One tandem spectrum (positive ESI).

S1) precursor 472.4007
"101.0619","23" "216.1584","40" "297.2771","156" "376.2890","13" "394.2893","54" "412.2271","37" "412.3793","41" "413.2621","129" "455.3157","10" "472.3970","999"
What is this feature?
Tentative composition C27H54NO5+. This scan alone may not settle the call. Retention time: 269 s.

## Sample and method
Source: Homo sapiens
Run details: material: plasma; clinical group: metabolic syndrome; time: visit 1
Study: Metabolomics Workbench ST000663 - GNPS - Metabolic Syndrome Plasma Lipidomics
